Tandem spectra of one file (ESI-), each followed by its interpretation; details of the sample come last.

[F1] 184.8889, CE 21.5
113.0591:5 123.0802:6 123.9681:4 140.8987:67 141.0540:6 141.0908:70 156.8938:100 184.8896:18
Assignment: Precursor loses CO to 156.8938, CO2 to 140.8987. The spectrum may be mixed. Observed at 34.4 min.

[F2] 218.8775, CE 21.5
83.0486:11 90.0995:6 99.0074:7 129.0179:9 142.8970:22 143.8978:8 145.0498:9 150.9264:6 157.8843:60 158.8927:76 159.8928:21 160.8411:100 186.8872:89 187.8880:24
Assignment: Reads as inorganic or metal-containing ion. (p = 0.80) The spectrum may be mixed. Observed at 34.2 min.

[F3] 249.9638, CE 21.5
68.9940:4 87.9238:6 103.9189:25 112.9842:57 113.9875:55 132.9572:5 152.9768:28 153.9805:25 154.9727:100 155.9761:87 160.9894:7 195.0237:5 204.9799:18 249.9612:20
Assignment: Reads as inorganic or metal-containing ion. (p = 0.80) The spectrum may be mixed. Observed at 34.4 min.

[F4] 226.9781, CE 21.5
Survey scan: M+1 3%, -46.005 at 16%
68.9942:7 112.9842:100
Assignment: Reads as inorganic or metal-containing ion. This scan alone may not settle the call. (p = 0.78). Observed at 34.3 min.

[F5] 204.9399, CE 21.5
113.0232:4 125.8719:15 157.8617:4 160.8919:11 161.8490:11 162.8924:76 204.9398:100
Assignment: Reads as inorganic or metal-containing ion. (p = 0.80). Observed at 34.2 min.

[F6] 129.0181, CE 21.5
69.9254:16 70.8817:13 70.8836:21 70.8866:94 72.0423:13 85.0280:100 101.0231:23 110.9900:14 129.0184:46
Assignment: Reads as inorganic or metal-containing ion. This scan alone may not settle the call. (p = 0.78) The spectrum may be mixed. Observed at 34.4 min.

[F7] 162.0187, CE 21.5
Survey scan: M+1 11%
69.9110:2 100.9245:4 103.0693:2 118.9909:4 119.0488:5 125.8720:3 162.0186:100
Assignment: Reads as inorganic or metal-containing ion. This scan alone may not settle the call. (p = 0.78). Observed at 34.3 min.

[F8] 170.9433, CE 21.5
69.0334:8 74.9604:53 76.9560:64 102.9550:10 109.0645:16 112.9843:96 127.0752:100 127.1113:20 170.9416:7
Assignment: Reads as inorganic or metal-containing ion. (p = 0.80) The spectrum may be mixed. Observed at 34.2 min.

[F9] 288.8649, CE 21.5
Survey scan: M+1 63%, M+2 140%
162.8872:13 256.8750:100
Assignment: Reads as inorganic or metal-containing ion. This scan alone may not settle the call. (p = 0.78). Observed at 34.4 min.

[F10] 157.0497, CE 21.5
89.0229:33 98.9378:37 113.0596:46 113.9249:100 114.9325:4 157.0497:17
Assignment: Reads as inorganic or metal-containing ion. This scan alone may not settle the call. (p = 0.78) The spectrum may be mixed. Observed at 34.2 min.

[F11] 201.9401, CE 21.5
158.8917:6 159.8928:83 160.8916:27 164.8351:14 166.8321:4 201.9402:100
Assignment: Reads as inorganic or metal-containing ion. (p = 0.80). Observed at 34.4 min.

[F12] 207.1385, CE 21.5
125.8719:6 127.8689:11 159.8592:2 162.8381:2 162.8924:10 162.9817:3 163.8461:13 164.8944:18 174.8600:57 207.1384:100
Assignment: Reads as inorganic or metal-containing ion. (p = 0.80) The spectrum may be mixed. Observed at 34.4 min.

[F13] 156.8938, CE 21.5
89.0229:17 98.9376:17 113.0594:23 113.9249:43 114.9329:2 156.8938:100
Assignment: Reads as inorganic or metal-containing ion. (p = 0.80) The spectrum may be mixed. Observed at 34.3 min.

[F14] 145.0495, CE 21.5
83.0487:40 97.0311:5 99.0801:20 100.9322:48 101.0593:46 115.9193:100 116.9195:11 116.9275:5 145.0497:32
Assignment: Reads as inorganic or metal-containing ion. This scan alone may not settle the call. (p = 0.78) The spectrum may be mixed. Observed at 34.2 min.

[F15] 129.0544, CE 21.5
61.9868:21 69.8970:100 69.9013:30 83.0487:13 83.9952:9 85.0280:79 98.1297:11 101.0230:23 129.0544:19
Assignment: Unassigned. The spectrum may be mixed. Observed at 34.4 min.

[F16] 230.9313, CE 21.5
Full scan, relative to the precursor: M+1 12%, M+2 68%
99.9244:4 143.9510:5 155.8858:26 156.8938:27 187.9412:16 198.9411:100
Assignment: Reads as inorganic or metal-containing ion. (p = 0.80). Observed at 34.3 min.

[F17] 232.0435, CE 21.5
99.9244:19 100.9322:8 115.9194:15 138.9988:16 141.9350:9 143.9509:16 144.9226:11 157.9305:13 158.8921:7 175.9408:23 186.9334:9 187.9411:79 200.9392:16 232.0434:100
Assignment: Reads as inorganic or metal-containing ion. (p = 0.80) The spectrum may be mixed. Observed at 34.2 min.

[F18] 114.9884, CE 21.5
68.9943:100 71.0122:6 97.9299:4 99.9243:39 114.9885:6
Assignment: Reads as inorganic or metal-containing ion. This scan alone may not settle the call. (p = 0.78) The spectrum may be mixed. Observed at 34.4 min.

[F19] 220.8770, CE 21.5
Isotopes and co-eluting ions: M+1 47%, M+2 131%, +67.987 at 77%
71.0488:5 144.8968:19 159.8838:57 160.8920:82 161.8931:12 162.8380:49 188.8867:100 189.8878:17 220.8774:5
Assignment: Reads as inorganic or metal-containing ion. (p = 0.80). Observed at 34.4 min.

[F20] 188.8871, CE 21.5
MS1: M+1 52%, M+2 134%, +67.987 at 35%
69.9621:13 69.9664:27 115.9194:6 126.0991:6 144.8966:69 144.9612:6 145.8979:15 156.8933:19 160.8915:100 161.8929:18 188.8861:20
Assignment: Reads as inorganic or metal-containing ion. (p = 0.80). Observed at 34.4 min.

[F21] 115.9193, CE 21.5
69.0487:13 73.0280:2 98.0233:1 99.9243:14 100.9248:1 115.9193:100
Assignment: Reads as inorganic or metal-containing ion. This scan alone may not settle the call. (p = 0.78). Observed at 34.3 min.

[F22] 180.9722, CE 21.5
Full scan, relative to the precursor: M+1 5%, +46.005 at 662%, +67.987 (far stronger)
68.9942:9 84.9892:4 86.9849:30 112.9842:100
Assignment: Reads as inorganic or metal-containing ion. (p = 0.80). Observed at 34.2 min.

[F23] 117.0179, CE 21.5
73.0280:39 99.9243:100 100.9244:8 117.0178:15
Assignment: Reads as inorganic or metal-containing ion. (p = 0.80) The spectrum may be mixed. Observed at 34.4 min.

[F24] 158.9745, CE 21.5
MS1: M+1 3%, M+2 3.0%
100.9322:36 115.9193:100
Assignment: Reads as inorganic or metal-containing ion. (p = 0.80). Observed at 34.2 min.

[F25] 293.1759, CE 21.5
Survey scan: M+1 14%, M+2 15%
70.0622:15 70.0664:4 71.0122:6 112.9845:13 166.8899:11 220.1459:8 221.1542:58[C14H21O2- (C3H4O2 lost)] 236.1051:100[C13H16O4-•] 260.8779:72 293.1763:44[C17H25O4- (precursor)]
Assignment: C17H25O4-; most likely C17H26O4 as [M-H]-. No structure assigned. This scan alone may not settle the call. (p = 0.86). Observed at 34.4 min.

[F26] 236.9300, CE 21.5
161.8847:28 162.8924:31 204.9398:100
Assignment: Reads as inorganic or metal-containing ion. (p = 0.80). Observed at 34.3 min.

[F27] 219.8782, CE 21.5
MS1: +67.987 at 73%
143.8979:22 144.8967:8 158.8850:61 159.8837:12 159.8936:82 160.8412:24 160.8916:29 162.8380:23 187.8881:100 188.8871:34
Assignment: Reads as inorganic or metal-containing ion. (p = 0.80). Observed at 34.4 min.

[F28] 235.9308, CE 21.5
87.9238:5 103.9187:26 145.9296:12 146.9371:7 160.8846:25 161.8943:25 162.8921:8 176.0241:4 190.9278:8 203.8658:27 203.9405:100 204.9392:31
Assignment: Reads as inorganic or metal-containing ion. (p = 0.80) The spectrum may be mixed. Observed at 34.3 min.

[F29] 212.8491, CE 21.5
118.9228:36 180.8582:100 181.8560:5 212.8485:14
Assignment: Reads as inorganic or metal-containing ion. (p = 0.80) The spectrum may be mixed. Observed at 34.4 min.

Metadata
Organism or sample type: Solanum lycopersicum
Instrument: Thermo Q Exactive Plus Orbitrap
Method: C30 reversed phase, negative mode
Treatment: hypoxia (48 h waterlogging)
Extract: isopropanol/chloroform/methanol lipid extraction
Material: roots
Strain: Moneymaker
Sample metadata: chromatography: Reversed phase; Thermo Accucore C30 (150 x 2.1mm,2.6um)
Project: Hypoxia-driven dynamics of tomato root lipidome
